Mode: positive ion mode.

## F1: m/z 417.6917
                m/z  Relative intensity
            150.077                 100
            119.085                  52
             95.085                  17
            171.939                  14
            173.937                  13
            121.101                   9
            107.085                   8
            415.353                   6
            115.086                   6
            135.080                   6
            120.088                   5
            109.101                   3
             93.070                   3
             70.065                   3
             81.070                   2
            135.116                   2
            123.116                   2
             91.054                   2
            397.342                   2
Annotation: Low-mass fragments fit 150.077 C6H8N5+, 135.080 C9H11O+, 121.101 C9H13+, 119.085 C9H11+, 115.086 C5H11N2O+, 107.085 C8H11+, 95.085 C7H11+. Formula: undetermined. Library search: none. Elutes at 559 s.

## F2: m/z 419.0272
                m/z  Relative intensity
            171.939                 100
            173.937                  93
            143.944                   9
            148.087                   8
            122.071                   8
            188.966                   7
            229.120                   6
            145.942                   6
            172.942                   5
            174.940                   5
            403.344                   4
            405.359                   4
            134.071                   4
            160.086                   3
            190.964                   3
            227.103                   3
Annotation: Likely inorganic or metal-containing ion. Confidence 0.80. Elutes at 468 s.

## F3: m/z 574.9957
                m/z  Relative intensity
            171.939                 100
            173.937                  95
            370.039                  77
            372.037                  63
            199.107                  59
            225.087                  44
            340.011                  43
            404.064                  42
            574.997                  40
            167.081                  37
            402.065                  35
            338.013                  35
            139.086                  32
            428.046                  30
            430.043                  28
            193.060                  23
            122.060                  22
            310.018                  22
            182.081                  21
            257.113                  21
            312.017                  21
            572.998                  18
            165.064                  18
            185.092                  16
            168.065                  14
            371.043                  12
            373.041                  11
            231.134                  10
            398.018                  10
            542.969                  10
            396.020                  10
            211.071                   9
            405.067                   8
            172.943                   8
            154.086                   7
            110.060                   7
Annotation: Precursor loses CH4O to 542.969. Low-mass fragments fit 168.065 C8H10NO3+, 167.081 C8H11N2O2+, 154.086 C8H12NO2+, 139.086 C7H11N2O+, 122.060 C7H8NO+, 110.060 C6H8NO+. Formula: undetermined. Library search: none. Elutes at 475 s.

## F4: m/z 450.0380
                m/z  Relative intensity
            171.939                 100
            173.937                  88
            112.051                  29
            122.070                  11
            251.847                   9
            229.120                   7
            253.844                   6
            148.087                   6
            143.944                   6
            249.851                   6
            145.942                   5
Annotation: Likely inorganic or metal-containing ion. Confidence 0.65. Elutes at 469 s.

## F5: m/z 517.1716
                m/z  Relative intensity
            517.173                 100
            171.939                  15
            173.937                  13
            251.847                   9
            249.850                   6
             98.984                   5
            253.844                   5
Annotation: Tentative composition C24H27N6NaO4P+. This scan alone may not settle the call. Elutes at 531 s.

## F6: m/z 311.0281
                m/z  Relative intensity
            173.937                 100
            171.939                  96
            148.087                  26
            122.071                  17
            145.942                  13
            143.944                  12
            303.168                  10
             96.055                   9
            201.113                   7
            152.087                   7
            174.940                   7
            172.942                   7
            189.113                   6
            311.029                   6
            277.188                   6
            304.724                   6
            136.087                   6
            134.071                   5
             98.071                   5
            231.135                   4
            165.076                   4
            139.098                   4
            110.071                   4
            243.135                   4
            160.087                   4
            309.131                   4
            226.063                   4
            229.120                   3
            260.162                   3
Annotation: Low-mass fragments fit 96.055 C4H6N3+. Formula: undetermined. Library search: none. Elutes at 459 s.

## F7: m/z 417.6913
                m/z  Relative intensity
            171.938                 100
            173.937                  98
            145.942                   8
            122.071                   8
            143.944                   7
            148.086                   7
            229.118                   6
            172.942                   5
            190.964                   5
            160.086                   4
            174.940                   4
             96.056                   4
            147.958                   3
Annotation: Likely inorganic or metal-containing ion. Confidence 0.80. Elutes at 467 s.

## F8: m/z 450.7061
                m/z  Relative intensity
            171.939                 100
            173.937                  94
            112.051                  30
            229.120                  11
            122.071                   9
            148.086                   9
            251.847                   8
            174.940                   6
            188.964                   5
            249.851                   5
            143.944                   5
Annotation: Likely inorganic or metal-containing ion. Confidence 0.65. Elutes at 462 s.

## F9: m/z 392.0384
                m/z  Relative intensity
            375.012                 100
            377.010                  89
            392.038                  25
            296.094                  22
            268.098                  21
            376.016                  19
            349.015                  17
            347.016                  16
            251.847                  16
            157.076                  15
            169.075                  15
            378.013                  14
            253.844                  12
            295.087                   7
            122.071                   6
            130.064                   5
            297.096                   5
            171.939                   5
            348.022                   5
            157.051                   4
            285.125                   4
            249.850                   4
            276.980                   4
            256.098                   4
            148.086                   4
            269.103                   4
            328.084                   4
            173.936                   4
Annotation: Ion C20H15BrN3O+, likely [M+H]+ of C20H14BrN3O; structure open. Confidence 0.74. Elutes at 519 s.
Peak assignments: 122.071: C6H8N3+; 130.064: C9H8N+; 148.086: C8H10N3+; 157.076: C10H9N2+; 169.075: C11H9N2+; 268.098: C19H12N2+•; 296.094: C20H12N2O+•; 347.016: C19H12BrN2+ (loss of CH3NO); 375.012: C20H12BrN2O+ (loss of NH3); 392.038: C20H15BrN3O+ precursor

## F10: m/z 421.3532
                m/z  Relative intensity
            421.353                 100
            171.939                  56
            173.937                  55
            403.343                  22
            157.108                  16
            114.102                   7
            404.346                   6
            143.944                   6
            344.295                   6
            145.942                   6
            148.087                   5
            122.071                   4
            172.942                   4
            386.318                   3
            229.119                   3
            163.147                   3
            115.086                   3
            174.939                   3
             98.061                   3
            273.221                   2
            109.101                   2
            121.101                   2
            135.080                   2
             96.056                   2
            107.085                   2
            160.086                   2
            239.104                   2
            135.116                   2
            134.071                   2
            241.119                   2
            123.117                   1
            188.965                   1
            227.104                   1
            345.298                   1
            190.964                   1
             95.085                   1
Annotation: Precursor loses H2O to 403.343. Low-mass fragments fit 163.147 C12H19+, 157.108 C6H13N4O+, 148.087 C8H10N3+, 122.071 C6H8N3+, 114.102 C5H12N3+. Formula: undetermined. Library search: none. Elutes at 462 s.

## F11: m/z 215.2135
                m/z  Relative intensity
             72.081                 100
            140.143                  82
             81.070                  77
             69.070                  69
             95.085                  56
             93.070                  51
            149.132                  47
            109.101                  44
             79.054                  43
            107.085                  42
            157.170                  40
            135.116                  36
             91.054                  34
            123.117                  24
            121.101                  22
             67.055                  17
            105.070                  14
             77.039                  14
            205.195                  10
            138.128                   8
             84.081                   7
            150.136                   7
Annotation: Low-mass fragments fit 157.170 C9H21N2+, 84.081 C5H10N+, 72.081 C4H10N+, 69.070 C5H9+. Formula: undetermined. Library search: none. Elutes at 482 s.

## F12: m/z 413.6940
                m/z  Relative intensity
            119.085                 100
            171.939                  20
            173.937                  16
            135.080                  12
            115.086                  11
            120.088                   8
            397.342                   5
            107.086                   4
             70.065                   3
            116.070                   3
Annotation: Low-mass fragments fit 119.085 C9H11+, 115.086 C5H11N2O+. Formula: undetermined. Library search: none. Elutes at 559 s.

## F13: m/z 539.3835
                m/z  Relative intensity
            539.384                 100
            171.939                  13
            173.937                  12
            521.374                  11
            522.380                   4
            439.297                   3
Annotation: Tentative composition C33H51N2O4+. This scan alone may not settle the call. Elutes at 468 s.

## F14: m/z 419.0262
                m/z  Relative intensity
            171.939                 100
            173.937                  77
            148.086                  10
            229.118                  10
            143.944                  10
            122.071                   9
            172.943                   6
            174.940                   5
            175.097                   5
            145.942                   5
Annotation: Likely inorganic or metal-containing ion. Confidence 0.80. Elutes at 503 s.

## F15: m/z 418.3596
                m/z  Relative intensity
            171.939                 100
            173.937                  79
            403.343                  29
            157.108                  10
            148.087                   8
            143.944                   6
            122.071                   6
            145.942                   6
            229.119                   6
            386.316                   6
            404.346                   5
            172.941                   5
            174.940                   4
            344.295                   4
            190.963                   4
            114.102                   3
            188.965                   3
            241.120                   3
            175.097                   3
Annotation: Low-mass fragments fit 157.108 C6H13N4O+, 148.087 C8H10N3+, 122.071 C6H8N3+. Formula: undetermined. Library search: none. Elutes at 463 s.

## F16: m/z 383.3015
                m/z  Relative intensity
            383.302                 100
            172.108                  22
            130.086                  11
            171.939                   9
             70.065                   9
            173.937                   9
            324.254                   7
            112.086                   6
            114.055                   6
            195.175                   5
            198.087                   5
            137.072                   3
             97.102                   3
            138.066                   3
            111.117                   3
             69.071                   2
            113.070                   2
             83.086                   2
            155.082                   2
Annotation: Low-mass fragments fit 138.066 C6H8N3O+, 130.086 C6H12NO2+, 114.055 C5H8NO2+, 113.070 C5H9N2O+, 112.086 C5H10N3+, 111.117 C8H15+, 83.086 C6H11+, 70.065 C4H8N+. Possible markers: 70.065 (proline immonium). Formula: undetermined. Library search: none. Elutes at 461 s.

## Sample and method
Organism: Agelas (sponge)
Study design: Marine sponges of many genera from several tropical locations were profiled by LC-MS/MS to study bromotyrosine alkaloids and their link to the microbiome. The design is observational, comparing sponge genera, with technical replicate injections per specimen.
This injection: extract: dichloromethane-methanol (1:1); method: C18 reversed phase, positive ESI, Bruker ImpactII Qq-TOF; material: frozen sponge tissue; setting: Solomon Islands
Project: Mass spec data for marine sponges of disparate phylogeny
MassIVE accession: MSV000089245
